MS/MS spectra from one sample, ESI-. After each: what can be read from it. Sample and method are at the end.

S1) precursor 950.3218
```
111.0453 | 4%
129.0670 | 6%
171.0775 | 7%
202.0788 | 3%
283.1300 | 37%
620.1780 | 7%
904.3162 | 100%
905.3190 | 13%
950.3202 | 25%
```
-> Precursor loses CH2O2 to 904.3162. By mass alone: 171.0775 C7H11N2O3-, 129.0670 C5H9N2O2-. No formula scored well. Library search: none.

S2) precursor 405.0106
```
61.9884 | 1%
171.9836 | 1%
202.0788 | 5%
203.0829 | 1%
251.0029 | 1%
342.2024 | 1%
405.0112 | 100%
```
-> Ion formula probably C18H13O7S2-. Confidence 0.64.

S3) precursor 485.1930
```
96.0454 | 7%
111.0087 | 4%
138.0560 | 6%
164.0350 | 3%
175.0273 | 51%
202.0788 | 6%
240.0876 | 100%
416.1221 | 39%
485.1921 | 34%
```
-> Ranked ion formulas (unconfirmed): C25H29N2O8- 0.87. Top candidate: [M-H]- of C25H30N2O8. Assuming C25H29N2O8-: fragments: 240.0876 C11H14NO5-, 138.0560 C7H8NO2-, 96.0454 C5H6NO-. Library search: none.

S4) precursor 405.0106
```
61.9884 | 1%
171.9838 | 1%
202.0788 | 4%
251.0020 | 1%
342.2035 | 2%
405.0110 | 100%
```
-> Ion formula probably C18H13O7S2-. Confidence 0.64.

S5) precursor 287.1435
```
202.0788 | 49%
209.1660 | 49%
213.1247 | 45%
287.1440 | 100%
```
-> C13H23N2O3S-; most likely C13H24N2O3S as [M-H]-. No structure assigned. This scan alone may not settle the call. Confidence 0.88.

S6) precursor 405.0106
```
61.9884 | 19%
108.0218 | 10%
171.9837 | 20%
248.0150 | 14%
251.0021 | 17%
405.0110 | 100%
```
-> Composition C18H13O7S2-; not identified further. This scan alone may not settle the call. Confidence 0.97.

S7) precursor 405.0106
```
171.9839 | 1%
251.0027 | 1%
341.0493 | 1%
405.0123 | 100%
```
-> C18H13O7S2-; most likely C18H14O7S2 as [M-H]-. No structure assigned. Likely class: Benzene and substituted derivatives. This scan alone may not settle the call. Confidence 0.91.
Structure candidates for C18H14O7S2 [M-H]-, most likely first: 2,4-bis[(4-hydroxyphenyl)sulfonyl]phenol, O=S(=O)(c1ccc(O)cc1)c1ccc(O)c(S(=O)(=O)c2ccc(O)cc2)c1 (16%); O=S(=O)(O)c1ccc(Oc2ccc(S(=O)(=O)c3ccc(O)cc3)cc2)cc1 (in silico) (12%); O=S(=O)(Oc1ccc(S(=O)(=O)c2ccc(O)cc2)cc1)c1ccc(O)cc1 (7%); none of these (65%)

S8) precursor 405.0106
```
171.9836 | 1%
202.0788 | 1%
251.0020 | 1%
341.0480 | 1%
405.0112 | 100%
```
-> C18H13O7S2-; most likely C18H14O7S2 as [M-H]-. No structure assigned. Likely class: Benzene and substituted derivatives. Confidence 0.90.
Structure candidates for C18H14O7S2 [M-H]-, most likely first: O=S(=O)(O)c1ccc(Oc2ccc(S(=O)(=O)c3ccc(O)cc3)cc2)cc1 (in silico) (11%); 2,4-bis[(4-hydroxyphenyl)sulfonyl]phenol, O=S(=O)(c1ccc(O)cc1)c1ccc(O)c(S(=O)(=O)c2ccc(O)cc2)c1 (11%); none of these (78%)

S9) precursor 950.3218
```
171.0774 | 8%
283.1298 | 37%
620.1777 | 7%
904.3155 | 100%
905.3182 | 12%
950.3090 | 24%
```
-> Precursor loses CH2O2 to 904.3155. By mass alone: 171.0774 C7H11N2O3-. No formula scored well. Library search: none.

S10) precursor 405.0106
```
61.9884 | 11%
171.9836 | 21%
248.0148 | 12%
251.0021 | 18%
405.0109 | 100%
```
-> Composition C18H13O7S2-; not identified further. This scan alone may not settle the call. Confidence 0.97.

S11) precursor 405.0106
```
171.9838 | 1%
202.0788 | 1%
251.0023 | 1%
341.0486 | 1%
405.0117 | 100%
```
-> Peaks explained: 341.0486 C18H13O5S-, 251.0023 C11H7O5S-. C18H13O7S2-; most likely C18H14O7S2 as [M-H]-. No structure assigned. Confidence 0.90.
Structure candidates for C18H14O7S2 [M-H]-, most likely first: O=S(=O)(O)c1ccc(Oc2ccc(S(=O)(=O)c3ccc(O)cc3)cc2)cc1 (in silico) (11%); 2,4-bis[(4-hydroxyphenyl)sulfonyl]phenol, O=S(=O)(c1ccc(O)cc1)c1ccc(O)c(S(=O)(=O)c2ccc(O)cc2)c1 (11%); none of these (78%)

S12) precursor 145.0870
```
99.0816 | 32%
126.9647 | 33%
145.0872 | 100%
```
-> Precursor loses CH2O2 to 99.0816. Composition C7H13O3-; not identified further.

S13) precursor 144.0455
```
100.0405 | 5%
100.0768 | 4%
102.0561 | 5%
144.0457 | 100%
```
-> Ion formula probably C9H6NO-.

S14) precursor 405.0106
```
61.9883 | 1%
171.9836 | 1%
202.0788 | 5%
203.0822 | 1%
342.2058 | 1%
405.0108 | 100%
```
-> Ion formula probably C18H13O7S2-. Confidence 0.64.

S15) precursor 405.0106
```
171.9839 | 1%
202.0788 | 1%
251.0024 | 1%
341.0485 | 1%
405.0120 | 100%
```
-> C18H13O7S2-; most likely C18H14O7S2 as [M-H]-. No structure assigned. Likely class: Benzene and substituted derivatives. Confidence 0.90.
Structure candidates for C18H14O7S2 [M-H]-, most likely first: O=S(=O)(O)c1ccc(Oc2ccc(S(=O)(=O)c3ccc(O)cc3)cc2)cc1 (in silico) (11%); 2,4-bis[(4-hydroxyphenyl)sulfonyl]phenol, O=S(=O)(c1ccc(O)cc1)c1ccc(O)c(S(=O)(=O)c2ccc(O)cc2)c1 (11%); none of these (78%)

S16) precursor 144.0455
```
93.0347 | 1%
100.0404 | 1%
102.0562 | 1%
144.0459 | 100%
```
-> C9H6NO-; most likely C9H7NO as [M-H]-. No structure assigned.
